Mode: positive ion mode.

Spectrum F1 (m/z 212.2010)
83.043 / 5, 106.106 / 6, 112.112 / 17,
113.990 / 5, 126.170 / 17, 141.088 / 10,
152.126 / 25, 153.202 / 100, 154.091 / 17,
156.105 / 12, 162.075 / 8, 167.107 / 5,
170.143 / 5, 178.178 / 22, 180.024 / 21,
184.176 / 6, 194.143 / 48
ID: Tentative composition C13H26NO+. A better scan would help confirm this. Much of the strong signal is not assigned to this ion. RT 4.3 min.

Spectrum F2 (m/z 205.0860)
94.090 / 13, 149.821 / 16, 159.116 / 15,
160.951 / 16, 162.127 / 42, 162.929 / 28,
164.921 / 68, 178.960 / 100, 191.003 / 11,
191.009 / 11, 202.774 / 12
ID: Reads as inorganic or metal-containing ion. RT 4.6 min.

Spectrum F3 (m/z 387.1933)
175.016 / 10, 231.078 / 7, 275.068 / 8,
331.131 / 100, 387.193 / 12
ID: Ranked ion formulas (unconfirmed): C19H32O6P+, score 0.12. Losses from the precursor: C4H8 to 331.131. RT 4.7 min.

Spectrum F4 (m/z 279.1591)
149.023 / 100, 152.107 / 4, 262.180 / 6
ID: Likely formula C16H22O4 ([M+H]+, ion C16H23O4+). Likely class: Benzene and substituted derivatives. A better scan would help confirm this. RT 4.9 min.
Structure candidates for C16H22O4 [M+H]+, most likely first: Dibutyl phthalate, CCCCOC(=O)c1ccccc1C(=O)OCCCC 0.29 | Diisobutyl phthalate, CC(C)COC(=O)c1ccccc1C(=O)OCC(C)C 0.08 | Octyl hydrogen phthalate, CCCCCCCCOC(=O)c1ccccc1C(=O)O 0.05 | Butyl isobutyl phthalate, CCCCOC(=O)c1ccccc1C(=O)OCC(C)C 0.03 | other 0.55
Annotated peaks: 149.023: C8H5O3+

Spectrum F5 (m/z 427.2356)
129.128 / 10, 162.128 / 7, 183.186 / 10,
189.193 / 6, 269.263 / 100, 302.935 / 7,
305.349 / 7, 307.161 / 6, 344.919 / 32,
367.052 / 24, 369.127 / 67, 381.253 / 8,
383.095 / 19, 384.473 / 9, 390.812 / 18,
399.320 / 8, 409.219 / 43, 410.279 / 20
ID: By mass alone: 162.128 C11H16N+, 129.128 C8H17O+. RT 4.9 min.

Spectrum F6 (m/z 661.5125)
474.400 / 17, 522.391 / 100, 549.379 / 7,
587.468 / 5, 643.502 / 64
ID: Losses from the precursor: H2O to 643.502. RT 5.0 min.

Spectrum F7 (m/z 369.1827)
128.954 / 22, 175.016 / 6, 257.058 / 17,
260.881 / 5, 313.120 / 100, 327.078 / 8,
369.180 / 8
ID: Ranked ion formulas (unconfirmed): C19H30O5P+, score 0.22. Losses from the precursor: C4H8 to 313.120. RT 5.0 min.

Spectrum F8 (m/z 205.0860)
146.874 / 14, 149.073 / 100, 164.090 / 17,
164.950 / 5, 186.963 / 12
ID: Reads as inorganic or metal-containing ion. A better scan would help confirm this. RT 5.0 min.

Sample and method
Sample origin: Homo sapiens
Instrument: LTQ Orbitrap Velos
This injection: material: cultured cells (lipid extract); treatment: mock infection; time: 48 h post infection; strain: Huh7 cell line; method: positive ion mode lipidomics, LC-MS/MS
Dataset: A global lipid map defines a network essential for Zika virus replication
